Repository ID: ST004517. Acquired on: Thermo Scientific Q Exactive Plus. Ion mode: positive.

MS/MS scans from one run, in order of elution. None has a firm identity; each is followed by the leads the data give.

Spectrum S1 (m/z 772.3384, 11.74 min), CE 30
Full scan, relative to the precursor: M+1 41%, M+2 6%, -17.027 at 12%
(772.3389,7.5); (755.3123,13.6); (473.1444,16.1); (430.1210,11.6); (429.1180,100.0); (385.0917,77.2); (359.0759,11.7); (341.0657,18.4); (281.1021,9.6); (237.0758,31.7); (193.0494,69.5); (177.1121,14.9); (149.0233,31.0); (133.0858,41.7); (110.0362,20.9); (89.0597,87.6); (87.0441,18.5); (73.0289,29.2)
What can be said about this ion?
Ion C36H54NO17+, likely [M+NH4]+ of C36H50O17; structure open.
Peaks: 772.3389 precursor; 755.3123 C36H51O17+ (NH3 lost); 385.0917 C20H17O8+; 359.0759 C18H15O8+; 341.0657 C18H13O7+; 281.1021 C14H17O6+; 237.0758 C12H13O5+; 193.0494 C10H9O4+; 177.1121 C8H17O4+; 149.0233 C8H5O3+; 133.0858 C6H13O3+; 110.0362 C6H6O2+•; 89.0597 C4H9O2+; 87.0441 C4H7O2+; 73.0289 C3H5O2+

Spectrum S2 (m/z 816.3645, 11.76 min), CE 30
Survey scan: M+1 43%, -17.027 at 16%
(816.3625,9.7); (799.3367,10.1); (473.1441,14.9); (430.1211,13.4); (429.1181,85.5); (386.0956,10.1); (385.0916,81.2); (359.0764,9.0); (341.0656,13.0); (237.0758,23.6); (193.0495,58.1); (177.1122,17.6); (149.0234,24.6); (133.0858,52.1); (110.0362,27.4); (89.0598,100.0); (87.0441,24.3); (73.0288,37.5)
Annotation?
Ion C38H58NO18+, likely [M+NH4]+ of C38H54O18; structure open.
Peaks: 816.3625 precursor; 799.3367 C38H55O18+ (NH3 lost); 429.1181 C22H21O9+; 385.0916 C20H17O8+; 359.0764 C18H15O8+; 341.0656 C18H13O7+; 237.0758 C12H13O5+; 193.0495 C10H9O4+; 177.1122 C8H17O4+; 149.0234 C8H5O3+; 133.0858 C6H13O3+; 110.0362 C6H6O2+•; 89.0598 C4H9O2+; 87.0441 C4H7O2+; 73.0288 C3H5O2+

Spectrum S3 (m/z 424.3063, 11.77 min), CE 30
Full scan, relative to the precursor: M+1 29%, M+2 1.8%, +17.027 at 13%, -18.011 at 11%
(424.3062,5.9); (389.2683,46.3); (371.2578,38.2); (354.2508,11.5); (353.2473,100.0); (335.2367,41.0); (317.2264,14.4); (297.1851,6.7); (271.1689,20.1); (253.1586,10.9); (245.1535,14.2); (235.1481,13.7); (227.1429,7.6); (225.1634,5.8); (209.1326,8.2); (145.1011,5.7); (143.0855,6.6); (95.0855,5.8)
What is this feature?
[M+NH4]+ of C24H38O5; best candidate, uncertain: 7-Ketodeoxycholic acid, CC(CCC(=O)O)C1CCC2C3C(=O)CC4CC(O)CCC4(C)C3CC(O)C12C. Likely class: Steroids and steroid derivatives.
Chance of each structure for C24H38O5 [M+NH4]+: 7-Ketodeoxycholic acid, CC(CCC(=O)O)C1CCC2C3C(=O)CC4CC(O)CCC4(C)C3CC(O)C12C (67%); other (33%)
Peaks: 424.3062 precursor; 389.2683 C24H37O4+ (H2O + NH3 lost); 371.2578 C24H35O3+ (2 H2O + NH3 lost); 353.2473 C24H33O2+ (H9NO3 lost); 335.2367 C24H31O+ (H11NO4 lost); 227.1429 C16H19O+ (C8H23NO4 lost); 225.1634 C17H21+ (C7H21NO5 lost); 209.1326 C16H17+; 145.1011 C11H13+; 143.0855 C11H11+; 95.0855 C7H11+

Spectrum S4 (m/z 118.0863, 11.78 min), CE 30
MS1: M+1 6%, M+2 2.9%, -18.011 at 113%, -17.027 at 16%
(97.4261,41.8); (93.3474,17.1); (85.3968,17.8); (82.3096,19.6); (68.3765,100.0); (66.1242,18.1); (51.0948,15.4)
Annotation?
Tentative composition C5H12NO2+. A better scan would help confirm this. Much of the strong signal is not assigned to this ion.

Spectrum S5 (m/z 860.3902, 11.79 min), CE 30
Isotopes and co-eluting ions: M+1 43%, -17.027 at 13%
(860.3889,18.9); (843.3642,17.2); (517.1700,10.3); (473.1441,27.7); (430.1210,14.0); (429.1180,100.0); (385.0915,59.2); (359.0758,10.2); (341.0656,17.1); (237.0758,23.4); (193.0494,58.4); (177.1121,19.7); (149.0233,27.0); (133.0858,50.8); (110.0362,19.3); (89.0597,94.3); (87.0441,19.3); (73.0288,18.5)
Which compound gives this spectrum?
Ion C40H62NO19+, likely [M+NH4]+ of C40H58O19; structure open.
Peaks: 860.3889 precursor; 843.3642 C40H59O19+ (NH3 lost); 473.1441 C24H25O10+; 429.1180 C22H21O9+; 385.0915 C20H17O8+; 359.0758 C18H15O8+; 341.0656 C18H13O7+; 237.0758 C12H13O5+; 193.0494 C10H9O4+; 177.1121 C8H17O4+; 149.0233 C8H5O3+; 133.0858 C6H13O3+; 110.0362 C6H6O2+•; 89.0597 C4H9O2+; 87.0441 C4H7O2+; 73.0288 C3H5O2+

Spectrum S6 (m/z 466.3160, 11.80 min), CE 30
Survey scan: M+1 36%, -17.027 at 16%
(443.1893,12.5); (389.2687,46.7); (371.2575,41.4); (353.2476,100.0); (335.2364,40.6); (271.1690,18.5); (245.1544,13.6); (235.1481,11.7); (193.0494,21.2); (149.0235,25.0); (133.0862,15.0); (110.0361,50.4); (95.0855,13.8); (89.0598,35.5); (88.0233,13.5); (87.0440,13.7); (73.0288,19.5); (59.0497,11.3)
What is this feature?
Ion C26H44NO6+, likely [M+NH4]+ of C26H40O6; structure open. Likely class: Steroids and steroid derivatives.
Chance of each structure for C26H40O6 [M+NH4]+: CC(=O)OC1CC2CC(O)CCC2(C)C2CC(=O)C3(C)C(C(C)CCC(=O)O)CCC3C12 (8%); CC(=O)OC1CC2C(C(=O)CC3CC(O)CCC32C)C2CCC(C(C)CCC(=O)O)C12C (in silico) (3%); other (89%)
Peaks: 389.2687 C24H37O4+ (C2H7NO2 lost); 371.2575 C24H35O3+ (C2H9NO3 lost); 353.2476 C24H33O2+ (C2H11NO4 lost); 335.2364 C24H31O+ (C2H13NO5 lost); 245.1544 C16H21O2+; 235.1481 C18H19+; 193.0494 C10H9O4+; 149.0235 C8H5O3+; 110.0361 C6H6O2+•; 95.0855 C7H11+; 87.0440 C4H7O2+; 73.0288 C3H5O2+; 59.0497 C3H7O+

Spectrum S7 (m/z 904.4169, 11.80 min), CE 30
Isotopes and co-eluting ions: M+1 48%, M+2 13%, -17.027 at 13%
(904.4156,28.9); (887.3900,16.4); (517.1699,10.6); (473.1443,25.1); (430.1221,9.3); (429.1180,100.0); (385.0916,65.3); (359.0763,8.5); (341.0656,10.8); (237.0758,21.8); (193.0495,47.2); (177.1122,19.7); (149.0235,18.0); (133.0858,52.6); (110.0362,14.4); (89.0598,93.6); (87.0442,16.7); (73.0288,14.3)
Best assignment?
Ion C42H66NO20+, likely [M+NH4]+ of C42H62O20; structure open.
Chance of each structure for C42H62O20 [M+NH4]+: O=C(OCCOCCOCCOCCOCCOCCO)c1ccc(C(=O)OCCOC(=O)c2ccc(C(=O)OCCOCCOCCOCCOCCOCCO)cc2)cc1 (in silico) (6%); O=C(OCCOCCOCCOCCOCCOCCO)c1cccc(C(=O)OCCOC(=O)c2cccc(C(=O)OCCOCCOCCOCCOCCOCCO)c2)c1 (in silico) (4%); other (90%)
Peaks: 904.4156 precursor; 887.3900 C42H63O20+ (NH3 lost); 473.1443 C24H25O10+; 429.1180 C22H21O9+; 385.0916 C20H17O8+; 359.0763 C18H15O8+; 341.0656 C18H13O7+; 237.0758 C12H13O5+; 193.0495 C10H9O4+; 177.1122 C8H17O4+; 149.0235 C8H5O3+; 133.0858 C6H13O3+; 110.0362 C6H6O2+•; 89.0598 C4H9O2+; 87.0442 C4H7O2+; 73.0288 C3H5O2+

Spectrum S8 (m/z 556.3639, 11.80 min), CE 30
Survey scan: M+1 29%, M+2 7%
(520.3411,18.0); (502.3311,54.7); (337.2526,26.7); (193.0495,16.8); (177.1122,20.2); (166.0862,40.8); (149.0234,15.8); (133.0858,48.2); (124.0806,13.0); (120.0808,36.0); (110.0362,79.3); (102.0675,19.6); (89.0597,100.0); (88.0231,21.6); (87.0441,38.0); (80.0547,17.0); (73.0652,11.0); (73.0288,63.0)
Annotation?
Tentatively Phe-CA, CC(CCC(=O)NC(Cc1ccccc1)C(=O)O)C1CCC2C3C(O)CC4CC(O)CCC4(C)C3CC(O)C12C or a related isomer (C33H49NO6, [M+H]+). The call may need more than this one scan.
Chance of each structure for C33H49NO6 [M+H]+: Phe-CA, CC(CCC(=O)NC(Cc1ccccc1)C(=O)O)C1CCC2C3C(O)CC4CC(O)CCC4(C)C3CC(O)C12C (29%); other (71%)
Peaks: 520.3411 C33H46NO4+ (2 H2O lost); 502.3311 C33H44NO3+ (3 H2O lost); 337.2526 C24H33O+; 193.0495 C10H9O4+; 166.0862 C9H12NO2+; 149.0234 C8H5O3+; 120.0808 C8H10N+; 110.0362 C6H6O2+•; 87.0441 C4H7O2+; 73.0652 C4H9O+; 73.0288 C3H5O2+

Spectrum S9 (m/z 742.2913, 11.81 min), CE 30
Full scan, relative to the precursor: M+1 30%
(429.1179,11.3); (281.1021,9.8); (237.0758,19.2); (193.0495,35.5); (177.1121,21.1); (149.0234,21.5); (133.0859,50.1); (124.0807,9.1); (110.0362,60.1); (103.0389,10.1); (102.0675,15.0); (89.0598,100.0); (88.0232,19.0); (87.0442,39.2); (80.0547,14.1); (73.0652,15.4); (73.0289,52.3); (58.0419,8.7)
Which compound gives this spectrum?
Ion C34H48NO17+, likely [M+NH4]+ of C34H44O17; structure open.
Peaks: 429.1179 C22H21O9+; 281.1021 C14H17O6+; 237.0758 C12H13O5+; 193.0495 C10H9O4+; 177.1121 C8H17O4+; 149.0234 C8H5O3+; 133.0859 C6H13O3+; 110.0362 C6H6O2+•; 103.0389 C4H7O3+; 89.0598 C4H9O2+; 87.0442 C4H7O2+; 73.0652 C4H9O+; 73.0289 C3H5O2+

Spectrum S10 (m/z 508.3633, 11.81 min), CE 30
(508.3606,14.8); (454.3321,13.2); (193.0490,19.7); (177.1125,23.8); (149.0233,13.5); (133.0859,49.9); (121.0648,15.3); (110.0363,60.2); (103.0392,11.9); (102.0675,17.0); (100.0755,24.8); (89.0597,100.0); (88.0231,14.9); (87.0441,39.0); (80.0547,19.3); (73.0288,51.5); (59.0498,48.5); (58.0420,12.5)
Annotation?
Tentatively Val-CA, CC(C)C(NC(=O)CCC(C)C1CCC2C3C(O)CC4CC(O)CCC4(C)C3CC(O)C12C)C(=O)O or a related isomer (C29H49NO6, [M+H]+). Likely class: Steroids and steroid derivatives. The spectrum may be mixed.
Peaks: 508.3606 precursor; 454.3321 C29H44NO3+ (3 H2O lost); 193.0490 C10H9O4+; 149.0233 C8H5O3+; 121.0648 C8H9O+; 110.0363 C6H6O2+•; 103.0392 C4H7O3+; 100.0755 C5H10NO+; 87.0441 C4H7O2+; 73.0288 C3H5O2+; 59.0498 C3H7O+

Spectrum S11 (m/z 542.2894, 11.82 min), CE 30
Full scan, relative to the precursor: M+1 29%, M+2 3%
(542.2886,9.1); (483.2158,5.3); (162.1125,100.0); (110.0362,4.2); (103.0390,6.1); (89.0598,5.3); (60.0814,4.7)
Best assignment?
Tentative formulas, best first: C34H40NO5+ (score 0.57, explains 90%); C26H44N3O7S+ (score 0.11, explains 90%). Assuming C34H40NO5+: fragments: 483.2158 C31H31O5+, 162.1125 C7H16NO3+, 103.0390 C4H7O3+, 60.0814 C3H10N+.

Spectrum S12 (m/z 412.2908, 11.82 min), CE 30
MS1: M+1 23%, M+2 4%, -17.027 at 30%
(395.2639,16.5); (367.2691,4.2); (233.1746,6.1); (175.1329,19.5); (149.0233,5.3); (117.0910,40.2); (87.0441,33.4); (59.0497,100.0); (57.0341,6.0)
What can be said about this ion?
Tentative composition C19H42NO8+.
Chance of each structure for C19H38O8 [M+NH4]+: CC(COC(C)COC(C)COC(C)COC(C)COC(C)CO)OC=O (in silico) (10%); CC(O)COC(C)COC(C)COC(C)COC(C)COC(C)COC=O (in silico) (6%); other (84%)
Peaks: 395.2639 C19H39O8+ (NH3 lost); 367.2691 C18H39O7+ (CH3NO lost); 233.1746 C12H25O4+ (C7H17NO4 lost); 175.1329 C9H19O3+; 149.0233 C8H5O3+; 117.0910 C6H13O2+; 87.0441 C4H7O2+; 59.0497 C3H7O+; 57.0341 C3H5O+

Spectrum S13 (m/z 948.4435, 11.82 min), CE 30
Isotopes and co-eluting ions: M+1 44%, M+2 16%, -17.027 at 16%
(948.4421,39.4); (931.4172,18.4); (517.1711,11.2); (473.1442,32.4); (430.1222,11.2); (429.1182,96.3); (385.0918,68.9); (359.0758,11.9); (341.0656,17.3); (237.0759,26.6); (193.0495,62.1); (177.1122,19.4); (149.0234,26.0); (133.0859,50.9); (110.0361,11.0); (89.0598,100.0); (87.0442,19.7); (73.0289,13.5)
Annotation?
Ion C44H70NO21+, likely [M+NH4]+ of C44H66O21; structure open.
Peaks: 948.4421 precursor; 931.4172 C44H67O21+ (NH3 lost); 517.1711 C26H29O11+; 473.1442 C24H25O10+; 429.1182 C22H21O9+; 385.0918 C20H17O8+; 359.0758 C18H15O8+; 341.0656 C18H13O7+; 237.0759 C12H13O5+; 193.0495 C10H9O4+; 177.1122 C8H17O4+; 149.0234 C8H5O3+; 133.0859 C6H13O3+; 110.0361 C6H6O2+•; 89.0598 C4H9O2+; 87.0442 C4H7O2+; 73.0289 C3H5O2+

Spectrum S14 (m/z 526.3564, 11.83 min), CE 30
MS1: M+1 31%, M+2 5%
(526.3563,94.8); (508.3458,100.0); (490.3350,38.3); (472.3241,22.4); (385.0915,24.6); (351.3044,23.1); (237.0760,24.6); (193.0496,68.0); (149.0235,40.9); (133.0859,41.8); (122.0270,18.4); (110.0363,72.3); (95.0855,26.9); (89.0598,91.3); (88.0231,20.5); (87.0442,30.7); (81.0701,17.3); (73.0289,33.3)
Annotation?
Ion C29H52NO5S+, likely [M+H]+ of C29H51NO5S; structure open.
Peaks: 526.3563 precursor; 508.3458 C29H50NO4S+ (H2O lost); 490.3350 C29H48NO3S+ (2 H2O lost); 472.3241 C29H46NO2S+ (3 H2O lost); 351.3044 C26H39+ (C3H13NO5S lost); 237.0760 C12H13O5+; 193.0496 C10H9O4+; 149.0235 C8H5O3+; 122.0270 C3H8NO2S+; 110.0363 C6H6O2+•; 95.0855 C7H11+; 87.0442 C4H7O2+; 81.0701 C6H9+; 73.0289 C3H5O2+

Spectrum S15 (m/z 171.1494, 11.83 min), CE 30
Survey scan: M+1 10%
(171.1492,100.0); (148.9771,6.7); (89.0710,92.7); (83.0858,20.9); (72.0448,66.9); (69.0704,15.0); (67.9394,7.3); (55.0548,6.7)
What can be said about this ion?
Ion C9H19N2O+, likely [M+H]+ of C9H18N2O; structure open.
Chance of each structure for C9H18N2O [M+H]+: 3-Cyclohexyl-1,1-dimethylurea, CN(C)C(=O)NC1CCCCC1 (28%); other (72%)
Peaks: 171.1492 precursor; 89.0710 C3H9N2O+ (C6H10 lost); 83.0858 C6H11+ (C3H8N2O lost); 72.0448 C3H6NO+ (C6H13N lost); 69.0704 C5H9+ (C4H10N2O lost); 55.0548 C4H7+ (C5H12N2O lost)

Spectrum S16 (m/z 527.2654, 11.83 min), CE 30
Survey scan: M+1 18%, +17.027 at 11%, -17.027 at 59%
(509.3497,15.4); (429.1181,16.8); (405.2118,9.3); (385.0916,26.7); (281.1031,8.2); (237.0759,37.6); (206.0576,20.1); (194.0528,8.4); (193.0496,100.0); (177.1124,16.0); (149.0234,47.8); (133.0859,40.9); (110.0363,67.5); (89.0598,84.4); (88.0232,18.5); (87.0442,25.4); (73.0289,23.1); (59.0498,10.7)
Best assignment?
Low-mass fragments fit 133.0859 C6H13O3+, 89.0598 C4H9O2+, 87.0442 C4H7O2+, 73.0289 C3H5O2+, 59.0498 C3H7O+. Tentative formulas, best first: C30H39O8+ (score 0.11, explains 79%).

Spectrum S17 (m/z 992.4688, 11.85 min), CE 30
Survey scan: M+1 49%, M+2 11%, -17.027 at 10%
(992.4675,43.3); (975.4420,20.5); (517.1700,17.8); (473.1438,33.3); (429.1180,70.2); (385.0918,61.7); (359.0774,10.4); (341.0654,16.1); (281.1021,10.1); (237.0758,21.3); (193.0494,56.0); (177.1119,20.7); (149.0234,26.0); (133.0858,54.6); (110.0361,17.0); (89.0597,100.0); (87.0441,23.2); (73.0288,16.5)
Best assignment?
Ion C46H74NO22+, likely [M+NH4]+ of C46H70O22; structure open.
Peaks: 992.4675 precursor; 975.4420 C46H71O22+ (NH3 lost); 517.1700 C26H29O11+; 473.1438 C24H25O10+; 429.1180 C22H21O9+; 385.0918 C20H17O8+; 359.0774 C18H15O8+; 341.0654 C18H13O7+; 281.1021 C14H17O6+; 237.0758 C12H13O5+; 193.0494 C10H9O4+; 177.1119 C8H17O4+; 149.0234 C8H5O3+; 133.0858 C6H13O3+; 110.0361 C6H6O2+•; 89.0597 C4H9O2+; 87.0441 C4H7O2+; 73.0288 C3H5O2+

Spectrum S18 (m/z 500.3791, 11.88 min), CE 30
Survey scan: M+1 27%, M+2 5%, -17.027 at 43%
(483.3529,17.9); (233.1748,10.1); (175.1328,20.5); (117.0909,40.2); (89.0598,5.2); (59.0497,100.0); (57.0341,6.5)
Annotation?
[M+NH4]+ of C24H50O9, probably PPG (8), CC(O)COC(C)COC(C)COC(C)COC(C)COC(C)COC(C)COC(C)CO. Likely class: Organooxygen compounds.
Chance of each structure for C24H50O9 [M+NH4]+: PPG (8), CC(O)COC(C)COC(C)COC(C)COC(C)COC(C)COC(C)COC(C)CO (70%); CC(O)COC(C)COC(C)COC(C)COCC(C)OCC(C)OCC(C)OCC(C)O (6%); other (24%)
Peaks: 483.3529 C24H51O9+ (NH3 lost); 233.1748 C12H25O4+; 175.1328 C9H19O3+; 117.0909 C6H13O2+; 89.0598 C4H9O2+ (piece *COC(C)CO); 59.0497 C3H7O+; 57.0341 C3H5O+

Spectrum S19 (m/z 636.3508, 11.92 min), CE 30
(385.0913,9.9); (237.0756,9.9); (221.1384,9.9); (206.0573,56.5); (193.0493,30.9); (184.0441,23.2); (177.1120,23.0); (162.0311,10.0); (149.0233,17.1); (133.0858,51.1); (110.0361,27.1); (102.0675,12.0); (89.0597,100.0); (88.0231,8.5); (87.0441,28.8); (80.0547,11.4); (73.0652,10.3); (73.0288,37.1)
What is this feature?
Low-mass fragments fit 133.0858 C6H13O3+, 89.0597 C4H9O2+, 87.0441 C4H7O2+, 73.0652 C4H9O+, 73.0288 C3H5O2+. Tentative formulas, best first: C35H51NNaO8+ (score 0.09, explains 82%). The spectrum may be mixed.

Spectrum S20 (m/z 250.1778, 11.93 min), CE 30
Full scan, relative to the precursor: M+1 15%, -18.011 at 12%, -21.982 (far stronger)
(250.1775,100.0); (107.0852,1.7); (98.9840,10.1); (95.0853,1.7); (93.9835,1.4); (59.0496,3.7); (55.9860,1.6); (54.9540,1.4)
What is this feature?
Ion formula C13H25NNaO2+; adduct and structure open. Another ion of the same compound would help confirm this.

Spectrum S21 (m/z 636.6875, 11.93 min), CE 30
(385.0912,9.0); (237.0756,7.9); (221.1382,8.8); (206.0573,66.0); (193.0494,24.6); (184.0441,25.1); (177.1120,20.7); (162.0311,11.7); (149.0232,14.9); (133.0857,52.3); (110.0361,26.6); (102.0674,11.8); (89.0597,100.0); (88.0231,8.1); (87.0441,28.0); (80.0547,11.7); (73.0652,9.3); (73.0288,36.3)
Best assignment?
Low-mass fragments fit 133.0857 C6H13O3+, 89.0597 C4H9O2+, 87.0441 C4H7O2+, 73.0652 C4H9O+, 73.0288 C3H5O2+. The spectrum may be mixed.

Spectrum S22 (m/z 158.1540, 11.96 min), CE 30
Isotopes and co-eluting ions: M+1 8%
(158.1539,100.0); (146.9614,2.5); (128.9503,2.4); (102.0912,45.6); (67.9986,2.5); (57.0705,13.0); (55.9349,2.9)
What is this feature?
Tentative composition C9H20NO+. The call may need more than this one scan.
Chance of each structure for C9H19NO [M+H]+: 3-methyl-N-(2-methylpropyl)butanamide, CC(C)CNC(=O)CC(C)C (4%); N-(2-methylpropyl)pentanamide, CCCCC(=O)NCC(C)C (4%); N,N-dibutylformamide, CCCCN(C=O)CCCC (3%); other (89%)
Peaks: 158.1539 precursor; 102.0912 C5H12NO+ (C4H8 lost); 57.0705 C4H9+ (C5H11NO lost)

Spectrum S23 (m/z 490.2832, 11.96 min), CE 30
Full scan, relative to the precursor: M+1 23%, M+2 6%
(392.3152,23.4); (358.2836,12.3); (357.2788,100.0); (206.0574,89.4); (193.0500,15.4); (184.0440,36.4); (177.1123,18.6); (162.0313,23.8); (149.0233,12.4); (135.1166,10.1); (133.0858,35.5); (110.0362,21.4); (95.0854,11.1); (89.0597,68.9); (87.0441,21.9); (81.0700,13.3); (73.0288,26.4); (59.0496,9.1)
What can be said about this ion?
Tentative composition C24H44NO7S+.
Peaks: 392.3152 C24H42NO3+ (H2O4S lost); 206.0574 C11H10O4+•; 193.0500 C10H9O4+; 162.0313 C9H6O3+•; 149.0233 C8H5O3+; 135.1166 C10H15+; 110.0362 C6H6O2+•; 95.0854 C7H11+; 87.0441 C4H7O2+; 81.0700 C6H9+; 73.0288 C3H5O2+; 59.0496 C3H7O+

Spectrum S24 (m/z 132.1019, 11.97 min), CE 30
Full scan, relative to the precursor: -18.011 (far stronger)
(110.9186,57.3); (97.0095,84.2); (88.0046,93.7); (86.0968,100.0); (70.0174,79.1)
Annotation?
Ion C6H14NO2+, likely [M+H]+ of C6H13NO2; structure open. Much of the strong signal is not assigned to this ion.

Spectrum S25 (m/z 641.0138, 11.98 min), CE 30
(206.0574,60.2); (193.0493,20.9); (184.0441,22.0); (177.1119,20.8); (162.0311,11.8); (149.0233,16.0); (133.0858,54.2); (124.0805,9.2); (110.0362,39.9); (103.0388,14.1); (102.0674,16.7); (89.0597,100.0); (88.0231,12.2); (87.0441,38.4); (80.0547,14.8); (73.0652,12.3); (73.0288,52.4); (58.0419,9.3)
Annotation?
Low-mass fragments fit 133.0858 C6H13O3+, 103.0388 C4H7O3+, 89.0597 C4H9O2+, 87.0441 C4H7O2+, 73.0652 C4H9O+, 73.0288 C3H5O2+. Tentative formulas, best first: C17H23O22P2+ (score 0.09, explains 89%). The spectrum may be mixed.
